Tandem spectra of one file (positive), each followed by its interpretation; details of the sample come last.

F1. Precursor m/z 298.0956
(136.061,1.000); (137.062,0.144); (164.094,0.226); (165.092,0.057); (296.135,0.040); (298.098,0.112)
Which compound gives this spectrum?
Likely formula C11H15N5O3S ([M+H]+, ion C11H16N5O3S+). (p = 0.98). Elutes at 1.1 min.
Chance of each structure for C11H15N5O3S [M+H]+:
5'-methylthioadenosine, CSCC1OC(n2cnc3c(N)ncnc32)C(O)C1O (0.26)
CC1(n2cnc3c(N)ncnc32)OC(CO)C(O)C1S (0.03)
other (0.71)
Annotated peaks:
m/z 136.061 C5H6N5+
m/z 164.094 C9H12N2O+•
m/z 298.098 precursor

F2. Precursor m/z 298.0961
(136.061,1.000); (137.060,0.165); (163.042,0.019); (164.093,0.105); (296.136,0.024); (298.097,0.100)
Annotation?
Likely formula C11H15N5O3S ([M+H]+, ion C11H16N5O3S+). (p = 0.98). Elutes at 1.3 min.
Chance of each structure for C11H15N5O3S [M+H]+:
5'-methylthioadenosine, CSCC1OC(n2cnc3c(N)ncnc32)C(O)C1O (0.26)
CC1(n2cnc3c(N)ncnc32)OC(CO)C(O)C1S (0.03)
other (0.71)
Annotated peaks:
m/z 136.061 C5H6N5+
m/z 164.093 C7H10N5+
m/z 298.097 precursor

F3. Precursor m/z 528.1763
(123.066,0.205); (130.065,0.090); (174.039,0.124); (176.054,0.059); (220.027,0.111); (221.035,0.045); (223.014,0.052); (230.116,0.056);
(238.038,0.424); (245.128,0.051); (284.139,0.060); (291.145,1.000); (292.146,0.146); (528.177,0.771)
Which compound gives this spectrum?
Small ions: 174.039 C6H8NO5+, 130.065 C9H8N+, 123.066 C5H7N4+. Elutes at 4.6 min.

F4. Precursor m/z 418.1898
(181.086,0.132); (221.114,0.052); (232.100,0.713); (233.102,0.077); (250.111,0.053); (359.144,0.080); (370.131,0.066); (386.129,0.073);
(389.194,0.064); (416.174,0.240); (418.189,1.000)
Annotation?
Not annotated. Elutes at 4.8 min.

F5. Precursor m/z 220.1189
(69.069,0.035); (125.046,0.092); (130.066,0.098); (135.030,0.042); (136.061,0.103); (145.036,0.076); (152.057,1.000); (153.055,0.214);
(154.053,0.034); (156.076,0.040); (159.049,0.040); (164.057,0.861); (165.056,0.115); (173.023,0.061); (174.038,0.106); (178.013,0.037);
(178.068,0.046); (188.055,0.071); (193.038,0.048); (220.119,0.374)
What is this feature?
Best ion formula, uncertain: C10H14N5O+. The call may need more than this one scan. (p = 0.70). Elutes at 4.8 min.
Annotated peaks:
m/z 125.046 C4H5N4O+
m/z 135.030 C5H3N4O+
m/z 136.061 C5H6N5+
m/z 152.057 C5H6N5O+
m/z 164.057 C6H6N5O+
m/z 220.119 precursor

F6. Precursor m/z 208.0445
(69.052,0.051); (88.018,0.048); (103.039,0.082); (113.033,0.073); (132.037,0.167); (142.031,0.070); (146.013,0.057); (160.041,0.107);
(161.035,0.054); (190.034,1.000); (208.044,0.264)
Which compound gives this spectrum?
Best ion formula, uncertain: C7H14NO2S2+. (p = 0.61). Elutes at 4.8 min.
Chance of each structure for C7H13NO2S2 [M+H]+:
CSC(=NCCCC(=O)O)SC (in silico) (0.17)
other (0.83)
Annotated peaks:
m/z 142.031 C6H8NOS+
m/z 160.041 C6H10NO2S+
m/z 190.034 C7H12NOS2+
m/z 208.044 precursor

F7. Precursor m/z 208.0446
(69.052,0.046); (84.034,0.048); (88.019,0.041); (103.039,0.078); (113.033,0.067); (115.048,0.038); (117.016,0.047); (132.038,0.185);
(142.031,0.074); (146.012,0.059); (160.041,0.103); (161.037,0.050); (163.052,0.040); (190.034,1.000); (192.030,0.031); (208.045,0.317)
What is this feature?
Best ion formula, uncertain: C7H14NO2S2+. (p = 0.61). Elutes at 4.9 min.
Chance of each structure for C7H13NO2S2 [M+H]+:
CSC(=NCCCC(=O)O)SC (in silico) (0.17)
other (0.83)
Annotated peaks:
m/z 142.031 C6H8NOS+
m/z 160.041 C6H10NO2S+
m/z 190.034 C7H12NOS2+
m/z 208.045 precursor

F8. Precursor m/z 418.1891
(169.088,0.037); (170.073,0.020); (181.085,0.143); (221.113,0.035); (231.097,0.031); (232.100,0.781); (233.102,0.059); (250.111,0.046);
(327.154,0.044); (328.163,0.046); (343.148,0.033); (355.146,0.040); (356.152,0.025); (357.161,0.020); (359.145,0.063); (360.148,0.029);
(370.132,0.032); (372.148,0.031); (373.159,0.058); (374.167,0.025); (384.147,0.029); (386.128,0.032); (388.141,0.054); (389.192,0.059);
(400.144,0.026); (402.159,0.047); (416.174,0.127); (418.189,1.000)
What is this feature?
Not annotated. Elutes at 5.1 min.

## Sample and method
Organism: Burkholderia cenocepacia
Mass spectrometer: impact II
Medium: M9 minimal medium
Extract: ethyl acetate
Method: positive mode, impact II
Genotype: hmgA mutant (pyomelanin-producing)
Strain: K56-2
Study: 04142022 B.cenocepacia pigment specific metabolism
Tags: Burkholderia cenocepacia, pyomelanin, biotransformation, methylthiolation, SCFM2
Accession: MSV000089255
